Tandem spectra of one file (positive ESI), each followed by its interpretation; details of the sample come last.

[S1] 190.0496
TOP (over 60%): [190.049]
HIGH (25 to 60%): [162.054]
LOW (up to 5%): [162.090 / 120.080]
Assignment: [M+H]+ of C10H7NO3; best candidate, uncertain: Kynurenic acid, O=C(O)c1cc(=O)c2ccccc2[nH]1. RT = 150 s.
Ranked candidates for C10H7NO3 [M+H]+: 0.61 Kynurenic acid, O=C(O)c1cc(=O)c2ccccc2[nH]1 | 0.05 8-hydroxy-2-quinolinecarboxylic acid, O=C(O)c1ccc2cccc(O)c2n1 | 0.34 something else

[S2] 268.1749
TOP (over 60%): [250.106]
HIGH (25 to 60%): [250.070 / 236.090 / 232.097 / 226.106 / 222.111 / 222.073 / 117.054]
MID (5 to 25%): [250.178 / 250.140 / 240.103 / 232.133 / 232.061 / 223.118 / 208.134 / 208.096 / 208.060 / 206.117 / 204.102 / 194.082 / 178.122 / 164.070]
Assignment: Composition C11H26NO6+; not identified further. A better scan would help confirm this. RT = 154 s

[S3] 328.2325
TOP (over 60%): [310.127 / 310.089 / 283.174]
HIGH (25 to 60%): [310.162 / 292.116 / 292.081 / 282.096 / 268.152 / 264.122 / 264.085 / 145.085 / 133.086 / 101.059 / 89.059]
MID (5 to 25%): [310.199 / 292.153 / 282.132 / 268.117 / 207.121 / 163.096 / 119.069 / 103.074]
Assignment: Tentative composition C14H34NO7+. A better scan would help confirm this. RT = 149 s

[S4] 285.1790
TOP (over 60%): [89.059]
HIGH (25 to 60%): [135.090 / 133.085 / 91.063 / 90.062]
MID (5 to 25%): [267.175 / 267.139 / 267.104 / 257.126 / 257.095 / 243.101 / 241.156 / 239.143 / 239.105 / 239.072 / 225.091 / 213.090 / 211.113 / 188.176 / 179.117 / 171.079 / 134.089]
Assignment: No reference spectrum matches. No formula scored well. By mass alone: 89.059 C4H9O2+. Often a marker: 89.059 (polyethylene glycol unit); isomers are possible. RT = 159 s

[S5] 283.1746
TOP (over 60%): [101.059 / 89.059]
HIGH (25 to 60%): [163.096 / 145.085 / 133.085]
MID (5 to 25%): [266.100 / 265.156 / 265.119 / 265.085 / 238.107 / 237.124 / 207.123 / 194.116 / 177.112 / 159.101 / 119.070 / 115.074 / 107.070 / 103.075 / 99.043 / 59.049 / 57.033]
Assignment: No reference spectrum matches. Candidate ion formulas, none certain: C12H27O7+ (score 0.58, explains 73%). Top candidate: [M+H]+ of C12H26O7. By mass alone: 119.070 C5H11O3+, 107.070 C4H11O3+, 89.059 C4H9O2+, 59.049 C3H7O+, 57.033 C3H5O+. Often a marker: 89.059 (polyethylene glycol unit); isomers are possible. RT = 147 s

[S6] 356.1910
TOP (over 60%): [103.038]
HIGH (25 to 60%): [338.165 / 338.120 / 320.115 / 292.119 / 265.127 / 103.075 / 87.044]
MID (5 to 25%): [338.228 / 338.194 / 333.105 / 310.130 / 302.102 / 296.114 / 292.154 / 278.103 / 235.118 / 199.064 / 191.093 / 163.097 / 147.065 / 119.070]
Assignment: Likely formula C14H26O9 ([M+NH4]+, ion C14H30NO9+). RT = 164 s

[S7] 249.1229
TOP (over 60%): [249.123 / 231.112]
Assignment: Likely formula C13H16N2O3 ([M+H]+, ion C13H17N2O3+). A better scan would help confirm this. RT = 147 s

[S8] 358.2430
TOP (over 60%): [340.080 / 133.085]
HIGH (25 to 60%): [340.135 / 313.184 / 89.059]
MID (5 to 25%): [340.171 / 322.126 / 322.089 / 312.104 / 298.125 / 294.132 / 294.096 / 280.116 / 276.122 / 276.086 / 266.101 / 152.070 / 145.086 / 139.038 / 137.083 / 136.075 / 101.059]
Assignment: Tentative composition C15H36NO8+. RT = 152 s

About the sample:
Source given for the study: environmental samples
Mass spectrometer: LTQ Orbitrap Elite
Site: Imperial Beach
Setting: surf zone
Extract: PPL solid-phase extraction
Method: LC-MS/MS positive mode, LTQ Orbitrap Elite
Material: seawater or river water
Latitude and longitude as deposited: 32.58 N, 117.13 W
Project: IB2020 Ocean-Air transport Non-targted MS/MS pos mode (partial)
